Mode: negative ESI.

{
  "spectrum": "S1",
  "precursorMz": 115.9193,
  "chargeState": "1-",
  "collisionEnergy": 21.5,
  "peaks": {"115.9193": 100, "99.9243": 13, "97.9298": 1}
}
Reads as inorganic or metal-containing ion. This scan alone may not settle the call. Confidence 0.78. RT = 1526 s

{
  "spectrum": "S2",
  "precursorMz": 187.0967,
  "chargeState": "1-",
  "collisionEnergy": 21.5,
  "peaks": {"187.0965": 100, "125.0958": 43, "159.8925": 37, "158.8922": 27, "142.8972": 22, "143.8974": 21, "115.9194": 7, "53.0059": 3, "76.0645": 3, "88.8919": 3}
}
Reads as inorganic or metal-containing ion. This scan alone may not settle the call. Confidence 0.78. RT = 1526 s

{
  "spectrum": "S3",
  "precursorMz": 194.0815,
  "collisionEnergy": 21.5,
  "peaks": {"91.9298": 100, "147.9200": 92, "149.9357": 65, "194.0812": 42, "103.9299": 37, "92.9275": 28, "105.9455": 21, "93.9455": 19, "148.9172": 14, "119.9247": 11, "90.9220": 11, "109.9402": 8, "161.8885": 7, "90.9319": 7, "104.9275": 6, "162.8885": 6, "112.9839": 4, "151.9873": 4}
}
Reads as inorganic or metal-containing ion. Confidence 0.80. The spectrum may be mixed. RT = 1526 s

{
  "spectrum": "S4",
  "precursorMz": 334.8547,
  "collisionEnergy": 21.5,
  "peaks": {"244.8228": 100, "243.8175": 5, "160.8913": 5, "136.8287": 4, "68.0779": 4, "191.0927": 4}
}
Reads as inorganic or metal-containing ion. This scan alone may not settle the call. Confidence 0.78. RT = 1526 s

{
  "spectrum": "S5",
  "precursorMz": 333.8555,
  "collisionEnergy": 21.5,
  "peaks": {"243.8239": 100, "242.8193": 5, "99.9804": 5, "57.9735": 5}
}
Reads as inorganic or metal-containing ion. This scan alone may not settle the call. Confidence 0.78. RT = 1527 s

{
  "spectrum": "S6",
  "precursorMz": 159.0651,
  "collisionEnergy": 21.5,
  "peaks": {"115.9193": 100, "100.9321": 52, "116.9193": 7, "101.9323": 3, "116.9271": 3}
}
Reads as inorganic or metal-containing ion. Confidence 0.80. The spectrum may be mixed. RT = 1527 s

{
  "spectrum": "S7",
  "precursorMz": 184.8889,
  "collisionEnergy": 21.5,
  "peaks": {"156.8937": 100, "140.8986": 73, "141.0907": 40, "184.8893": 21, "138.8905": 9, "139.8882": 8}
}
Mass differences fit CO to 156.8937, CO2 to 140.8986. The spectrum may be mixed. RT = 1527 s

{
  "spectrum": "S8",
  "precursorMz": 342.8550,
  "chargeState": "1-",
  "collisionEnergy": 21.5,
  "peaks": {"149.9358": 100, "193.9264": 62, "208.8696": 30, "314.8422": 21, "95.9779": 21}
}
Reads as inorganic or metal-containing ion. This scan alone may not settle the call. Confidence 0.78. RT = 1527 s

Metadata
Organism or sample type: Solanum lycopersicum
Acquired on: Thermo Q Exactive Plus Orbitrap
Study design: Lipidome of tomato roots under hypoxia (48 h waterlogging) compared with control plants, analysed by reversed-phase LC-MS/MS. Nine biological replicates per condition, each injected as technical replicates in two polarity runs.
Sample: extract: isopropanol/chloroform/methanol lipid extraction; treatment: hypoxia (48 h waterlogging); method: C30 reversed phase, negative mode; material: roots; strain: Moneymaker
Title: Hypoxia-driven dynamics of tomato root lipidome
